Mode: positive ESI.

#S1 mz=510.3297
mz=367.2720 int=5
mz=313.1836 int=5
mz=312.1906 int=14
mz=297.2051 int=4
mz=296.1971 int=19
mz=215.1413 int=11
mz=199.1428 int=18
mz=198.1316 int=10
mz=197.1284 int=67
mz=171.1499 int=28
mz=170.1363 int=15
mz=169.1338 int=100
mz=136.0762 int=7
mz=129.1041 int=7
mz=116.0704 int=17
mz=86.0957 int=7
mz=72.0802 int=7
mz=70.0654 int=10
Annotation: [M+H]+ of C25H43N5O6; a weak lead is CC(C)C(N)C(=O)NC(C(=O)N1CCCC1C(=O)NC(C(=O)N1CCCC1C(=O)O)C(C)C)C(C)C or something close to it. Likely class: Polypeptides. Retention time: 3.6 min.
Candidates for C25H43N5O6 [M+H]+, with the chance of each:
  CC(C)C(N)C(=O)NC(C(=O)N1CCCC1C(=O)NC(C(=O)N1CCCC1C(=O)O)C(C)C)C(C)C 70%
  none of these 30%
Peak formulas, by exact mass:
  367.2720: C19H35N4O3+
  312.1906: C10H26N5O6+
  296.1971: C15H26N3O3+
  215.1413: C13H17N3+•
  197.1284: C10H17N2O2+
  171.1499: C9H19N2O+
  169.1338: C9H17N2O+
  136.0762: C8H10NO+
  116.0704: C5H10NO2+
  72.0802: C4H10N+
  70.0654: C4H8N+

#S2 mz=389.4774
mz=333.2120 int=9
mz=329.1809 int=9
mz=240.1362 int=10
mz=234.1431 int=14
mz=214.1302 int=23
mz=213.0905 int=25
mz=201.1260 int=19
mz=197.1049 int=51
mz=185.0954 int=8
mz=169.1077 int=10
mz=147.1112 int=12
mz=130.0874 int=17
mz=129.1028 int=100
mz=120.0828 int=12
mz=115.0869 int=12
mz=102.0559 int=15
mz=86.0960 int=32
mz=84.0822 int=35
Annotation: Low-mass fragments fit 130.0874 C6H12NO2+, 129.1028 C6H13N2O+, 115.0869 C5H11N2O+, 102.0559 C4H8NO2+, 86.0960 C5H12N+. Commonly read as 86.0960 (leucine or isoleucine immonium), though other structures fit. No confident formula. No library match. Retention time: 3.6 min.

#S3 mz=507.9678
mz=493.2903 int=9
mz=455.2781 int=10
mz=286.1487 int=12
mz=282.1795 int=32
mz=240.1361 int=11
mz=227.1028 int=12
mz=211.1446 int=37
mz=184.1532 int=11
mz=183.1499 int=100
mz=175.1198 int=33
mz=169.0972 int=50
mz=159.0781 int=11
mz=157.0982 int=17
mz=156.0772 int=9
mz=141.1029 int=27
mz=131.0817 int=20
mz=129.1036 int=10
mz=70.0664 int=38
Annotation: Low-mass fragments fit 141.1029 C7H13N2O+, 131.0817 C5H11N2O2+, 129.1036 C6H13N2O+. No confident formula. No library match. Retention time: 3.6 min.

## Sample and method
Source given for the study: food metagenome
Mass spectrometer: maXis
Preparation in this study: Standard ethanol extraction; C18 reversed-phase UHPLC; Bruker maXis Impact Q-TOF, positive polarity data-dependent MS/MS.
Method: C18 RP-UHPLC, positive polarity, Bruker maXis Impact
Material: chicken (breast) raw
Extract: ethanol
Treatment: raw
Data set: GFOP - Food - Plate5 meat
